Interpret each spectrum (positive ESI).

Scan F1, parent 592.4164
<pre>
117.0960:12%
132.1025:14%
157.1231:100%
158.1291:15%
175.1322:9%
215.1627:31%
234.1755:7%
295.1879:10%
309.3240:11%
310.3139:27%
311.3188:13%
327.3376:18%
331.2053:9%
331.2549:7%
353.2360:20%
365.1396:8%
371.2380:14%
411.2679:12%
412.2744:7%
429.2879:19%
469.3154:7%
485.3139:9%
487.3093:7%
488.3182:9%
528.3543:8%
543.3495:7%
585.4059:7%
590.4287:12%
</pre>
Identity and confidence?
Fragments with one fitting formula: 157.1231 C9H17O2+, 132.1025 C6H14NO2+. Eluted at 642 s.

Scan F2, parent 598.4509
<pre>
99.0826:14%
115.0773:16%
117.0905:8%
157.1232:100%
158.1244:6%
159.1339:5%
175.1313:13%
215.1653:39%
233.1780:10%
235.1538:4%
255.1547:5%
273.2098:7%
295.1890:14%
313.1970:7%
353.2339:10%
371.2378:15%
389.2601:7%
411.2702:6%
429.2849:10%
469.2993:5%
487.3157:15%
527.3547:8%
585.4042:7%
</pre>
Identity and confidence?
Ion formula probably C30H64NO10+. A better scan would help confirm this. Eluted at 643 s.
Fragment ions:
- 469.2993: C22H45O10+
- 295.1890: C17H27O4+
- 235.1538: C11H23O5+
- 215.1653: C12H23O3+
- 157.1232: C9H17O2+
- 117.0905: C6H13O2+

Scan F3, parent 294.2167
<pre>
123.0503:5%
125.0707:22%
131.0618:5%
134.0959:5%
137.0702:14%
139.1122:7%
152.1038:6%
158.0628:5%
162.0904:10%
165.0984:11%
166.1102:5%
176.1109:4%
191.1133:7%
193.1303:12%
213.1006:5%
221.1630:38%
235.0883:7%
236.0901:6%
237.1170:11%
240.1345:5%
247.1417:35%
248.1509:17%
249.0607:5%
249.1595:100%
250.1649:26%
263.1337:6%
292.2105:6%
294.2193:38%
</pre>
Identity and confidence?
Losses from the precursor: C2H7N to 249.1595. Fragments with one fitting formula: 139.1122 C9H15O+, 134.0959 C9H12N+. Eluted at 648 s.

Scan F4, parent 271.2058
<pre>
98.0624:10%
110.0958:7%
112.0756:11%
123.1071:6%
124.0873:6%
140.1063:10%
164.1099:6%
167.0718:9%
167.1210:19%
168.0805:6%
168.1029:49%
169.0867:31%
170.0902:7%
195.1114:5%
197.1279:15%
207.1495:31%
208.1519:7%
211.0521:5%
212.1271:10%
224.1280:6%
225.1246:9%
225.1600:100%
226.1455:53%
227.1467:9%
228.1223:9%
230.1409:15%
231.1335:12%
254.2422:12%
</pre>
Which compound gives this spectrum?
No confident match or formula. Eluted at 650 s.

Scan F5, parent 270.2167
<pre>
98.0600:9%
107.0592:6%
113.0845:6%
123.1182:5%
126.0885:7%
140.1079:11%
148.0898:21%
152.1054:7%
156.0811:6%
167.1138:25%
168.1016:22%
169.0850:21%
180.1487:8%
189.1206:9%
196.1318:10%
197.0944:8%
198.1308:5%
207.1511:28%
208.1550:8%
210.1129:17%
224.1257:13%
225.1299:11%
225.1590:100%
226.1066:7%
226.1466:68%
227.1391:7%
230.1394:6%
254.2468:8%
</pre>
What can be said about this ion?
Losses from the precursor: C2H7N to 225.1590. Fragments with one fitting formula: 98.0600 C5H8NO+. Eluted at 651 s.

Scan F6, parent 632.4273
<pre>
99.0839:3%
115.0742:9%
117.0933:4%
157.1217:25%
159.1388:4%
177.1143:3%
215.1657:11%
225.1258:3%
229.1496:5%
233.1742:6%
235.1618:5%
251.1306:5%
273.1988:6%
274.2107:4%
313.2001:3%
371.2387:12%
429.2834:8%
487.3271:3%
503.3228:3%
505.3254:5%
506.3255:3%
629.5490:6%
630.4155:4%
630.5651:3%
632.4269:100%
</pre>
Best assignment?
Ion formula probably C33H63NO8P+. Eluted at 656 s.
Structure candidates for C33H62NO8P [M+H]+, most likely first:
- CCCCCCC=CCC=CCCCCCCCC(=O)NCCOP(=O)(O)OCC(O)COC(=O)CCCCCCCC, p=0.17
- something else, p=0.83
Fragment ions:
- 632.4269: precursor
- 506.3255: C25H49NO7P+
- 313.2001: C17H29O5+
- 251.1306: C17H17NO+•
- 233.1742: C12H25O4+
- 225.1258: C9H22O4P+
- 215.1657: C15H21N+•
- 159.1388: C9H19O2+
- 157.1217: C9H17O2+

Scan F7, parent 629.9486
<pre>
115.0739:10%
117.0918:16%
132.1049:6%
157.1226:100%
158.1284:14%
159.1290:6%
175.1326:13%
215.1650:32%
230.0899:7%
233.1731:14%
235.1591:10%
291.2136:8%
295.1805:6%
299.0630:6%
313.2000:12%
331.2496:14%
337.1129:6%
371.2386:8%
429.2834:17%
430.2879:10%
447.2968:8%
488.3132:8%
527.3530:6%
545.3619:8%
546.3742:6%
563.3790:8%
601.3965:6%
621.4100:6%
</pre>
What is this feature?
Fragments with one fitting formula: 157.1226 C9H17O2+, 117.0918 C6H13O2+. Eluted at 656 s.

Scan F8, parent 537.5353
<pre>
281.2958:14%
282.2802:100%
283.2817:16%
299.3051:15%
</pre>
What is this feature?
[M+H]+ of C34H68N2O2; a weak lead is N-[2-(hexadecanoylamino)ethyl]hexadecanamide, CCCCCCCCCCCCCCCC(=O)NCCNC(=O)CCCCCCCCCCCCCCC or something close to it. A better scan would help confirm this. Eluted at 659 s.
Structure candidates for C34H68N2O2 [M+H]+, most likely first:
- N-[2-(hexadecanoylamino)ethyl]hexadecanamide, CCCCCCCCCCCCCCCC(=O)NCCNC(=O)CCCCCCCCCCCCCCC, p=0.61
- something else, p=0.39
Fragment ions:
- 299.3051: C18H39N2O+
- 282.2802: C18H36NO+
- 281.2958: C18H37N2+

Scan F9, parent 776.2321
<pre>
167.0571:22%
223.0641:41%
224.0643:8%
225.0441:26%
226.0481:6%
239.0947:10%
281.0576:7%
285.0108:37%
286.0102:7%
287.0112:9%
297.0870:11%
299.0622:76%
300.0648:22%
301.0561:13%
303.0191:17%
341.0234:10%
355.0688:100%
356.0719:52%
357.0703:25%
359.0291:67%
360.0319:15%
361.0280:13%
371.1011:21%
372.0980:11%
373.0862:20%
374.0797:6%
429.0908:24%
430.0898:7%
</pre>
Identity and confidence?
Likely siloxane background ion. Eluted at 665 s.

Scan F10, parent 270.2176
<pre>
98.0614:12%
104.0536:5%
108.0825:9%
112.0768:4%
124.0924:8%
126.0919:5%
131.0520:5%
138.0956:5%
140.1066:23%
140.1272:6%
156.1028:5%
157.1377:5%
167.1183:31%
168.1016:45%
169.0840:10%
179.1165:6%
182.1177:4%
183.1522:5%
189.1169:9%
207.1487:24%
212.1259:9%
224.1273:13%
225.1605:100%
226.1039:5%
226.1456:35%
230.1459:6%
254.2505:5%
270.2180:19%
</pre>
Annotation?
Ion formula probably C14H28N3O2+. Eluted at 688 s.
Fragment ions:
- 270.2180: precursor
- 225.1605: C12H21N2O2+ (loss of C2H7N)
- 207.1487: C12H19N2O+ (loss of C2H9NO)
- 182.1177: C10H16NO2+ (loss of C4H12N2)
- 168.1016: C9H14NO2+
- 167.1183: C9H15N2O+
- 156.1028: C8H14NO2+
- 140.1066: C8H14NO+
- 126.0919: C7H12NO+

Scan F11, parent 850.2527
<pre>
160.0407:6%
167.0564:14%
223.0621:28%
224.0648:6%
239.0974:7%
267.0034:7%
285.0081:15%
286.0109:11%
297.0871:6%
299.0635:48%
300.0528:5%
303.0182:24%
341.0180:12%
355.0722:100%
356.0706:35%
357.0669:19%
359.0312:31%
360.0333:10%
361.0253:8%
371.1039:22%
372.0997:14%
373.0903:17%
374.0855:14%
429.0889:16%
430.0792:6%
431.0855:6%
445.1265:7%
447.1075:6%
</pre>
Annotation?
Likely siloxane background ion. Eluted at 699 s.

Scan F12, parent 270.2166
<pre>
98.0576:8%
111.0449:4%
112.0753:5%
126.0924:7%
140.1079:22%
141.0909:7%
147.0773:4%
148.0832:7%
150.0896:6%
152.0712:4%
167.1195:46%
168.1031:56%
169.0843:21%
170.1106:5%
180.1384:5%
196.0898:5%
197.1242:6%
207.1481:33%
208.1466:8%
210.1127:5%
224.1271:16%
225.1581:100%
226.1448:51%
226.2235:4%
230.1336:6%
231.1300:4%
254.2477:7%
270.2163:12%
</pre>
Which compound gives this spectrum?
Ion formula probably C14H28N3O2+. The call may need more than this one scan. Eluted at 722 s.

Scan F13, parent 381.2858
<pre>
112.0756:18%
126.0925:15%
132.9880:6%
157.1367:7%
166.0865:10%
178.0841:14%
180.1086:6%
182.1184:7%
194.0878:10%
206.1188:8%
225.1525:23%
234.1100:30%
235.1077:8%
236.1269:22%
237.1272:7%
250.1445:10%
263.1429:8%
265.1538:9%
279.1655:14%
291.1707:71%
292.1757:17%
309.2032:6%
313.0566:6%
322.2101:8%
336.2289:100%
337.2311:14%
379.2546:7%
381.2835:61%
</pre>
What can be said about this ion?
Losses from the precursor: C2H7N to 336.2289. Fragments with one fitting formula: 112.0756 C6H10NO+. Eluted at 742 s.

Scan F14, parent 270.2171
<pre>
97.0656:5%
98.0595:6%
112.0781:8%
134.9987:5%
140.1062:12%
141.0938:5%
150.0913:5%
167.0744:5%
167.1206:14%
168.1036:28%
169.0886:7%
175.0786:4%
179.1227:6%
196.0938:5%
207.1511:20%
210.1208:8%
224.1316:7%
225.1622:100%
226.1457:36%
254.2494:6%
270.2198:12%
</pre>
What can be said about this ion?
Ion formula probably C14H28N3O2+. The call may need more than this one scan. Much of the strong signal is not assigned to this ion. Eluted at 755 s.

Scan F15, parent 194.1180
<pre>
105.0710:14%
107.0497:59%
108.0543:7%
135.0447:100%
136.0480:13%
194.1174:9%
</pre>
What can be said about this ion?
Ion formula probably C11H16NO2+. A better scan would help confirm this. Eluted at 783 s.
Fragment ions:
- 194.1174: precursor
- 135.0447: C8H7O2+ (loss of C3H9N)
- 107.0497: C7H7O+ (loss of C4H9NO)

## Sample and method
Source: Staphylococcus aureus
MS platform: maXis
Sample: material: culture XAD16 extract; extract: methanol-water (4:1); medium: BHI with XAD16; treatment: monoculture; method: C18 reversed phase, maXis Q-TOF, ESI positive; strain: JE2; setting: anaerobic
Study: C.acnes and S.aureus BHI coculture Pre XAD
